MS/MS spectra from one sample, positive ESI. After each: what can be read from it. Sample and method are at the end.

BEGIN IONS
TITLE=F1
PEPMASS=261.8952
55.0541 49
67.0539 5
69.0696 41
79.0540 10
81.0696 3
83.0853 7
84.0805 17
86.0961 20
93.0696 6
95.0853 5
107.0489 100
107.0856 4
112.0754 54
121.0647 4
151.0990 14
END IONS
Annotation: Fragments with one fitting formula: 55.0541 C4H7+. No confident formula. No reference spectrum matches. Retention 12.9 min.

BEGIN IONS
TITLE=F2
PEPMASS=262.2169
55.0541 47 C4H7+
67.0540 5 C5H7+
69.0696 39 C5H9+
79.0540 11 C6H7+
81.0696 3
83.0852 6 C6H11+
84.0805 15 C5H10N+
86.0961 18 C5H12N+
93.0697 7 C7H9+
95.0852 4 C7H11+
107.0489 100 C7H7O+
107.0854 4
112.0755 52 C6H10NO+
121.0646 3
151.0990 14 C9H13NO+•
262.2170 3 precursor
END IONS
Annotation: Tentatively the lipid FA 12:3 amide of piperidine (C17H27NO, [M+H]+). Retention 12.9 min.

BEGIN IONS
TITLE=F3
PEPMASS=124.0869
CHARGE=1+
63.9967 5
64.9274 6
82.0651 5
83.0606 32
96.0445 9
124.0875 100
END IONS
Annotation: Fragments with one fitting formula: 83.0606 C4H7N2+, 82.0651 C5H8N+. Candidate ion formulas, none certain: C6H10N3+ (51% of fragment height). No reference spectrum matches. Retention 12.8 min.

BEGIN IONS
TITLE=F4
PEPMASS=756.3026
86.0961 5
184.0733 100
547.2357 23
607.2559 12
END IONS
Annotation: Candidate ion formulas, none certain: C42H46NO12+ (84% of fragment height). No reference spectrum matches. Retention 12.7 min.

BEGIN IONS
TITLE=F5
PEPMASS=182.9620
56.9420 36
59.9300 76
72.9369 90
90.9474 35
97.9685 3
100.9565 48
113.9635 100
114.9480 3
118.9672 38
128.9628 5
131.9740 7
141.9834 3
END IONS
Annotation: Likely inorganic or metal-containing ion. Retention 12.8 min.

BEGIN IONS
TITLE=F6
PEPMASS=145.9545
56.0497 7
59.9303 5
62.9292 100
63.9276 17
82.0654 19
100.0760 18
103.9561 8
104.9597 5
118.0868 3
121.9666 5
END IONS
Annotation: No confident formula. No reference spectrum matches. Retention 12.9 min.

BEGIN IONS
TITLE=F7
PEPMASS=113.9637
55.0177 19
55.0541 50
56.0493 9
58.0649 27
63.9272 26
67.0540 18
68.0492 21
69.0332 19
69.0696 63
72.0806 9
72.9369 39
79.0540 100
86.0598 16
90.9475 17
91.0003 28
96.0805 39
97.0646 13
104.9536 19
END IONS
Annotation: No confident formula. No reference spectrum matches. Retention 12.9 min.

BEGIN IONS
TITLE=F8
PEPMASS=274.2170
67.0540 28 C5H7+
70.0648 17 C4H8N+
72.0805 28 C4H10N+
79.0539 12 C6H7+
81.0697 7 C6H9+
91.0539 27 C7H7+
95.0852 8 C7H11+
98.0597 100 C5H8NO+
105.0695 53 C8H9+
107.0488 44 C7H7O+
119.0488 6 C8H7O+
119.0853 17 C9H11+
121.1004 6 C9H13+
126.0911 16 C7H12NO+
133.0645 70 C9H9O+
137.0835 31 C8H11NO+•
147.0802 8 C10H11O+
150.0913 8 C9H12NO+
END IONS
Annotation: Best ion formula, uncertain: C18H28NO+. Retention 12.8 min.

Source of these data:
Source: Piper
Mass spectrometer: Orbitrap ID-X
Preparation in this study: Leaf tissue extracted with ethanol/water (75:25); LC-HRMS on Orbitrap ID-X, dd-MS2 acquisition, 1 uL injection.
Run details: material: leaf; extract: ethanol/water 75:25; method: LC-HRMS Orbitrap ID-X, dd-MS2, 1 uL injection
Title: Piper Plants LC-HRMS Screening
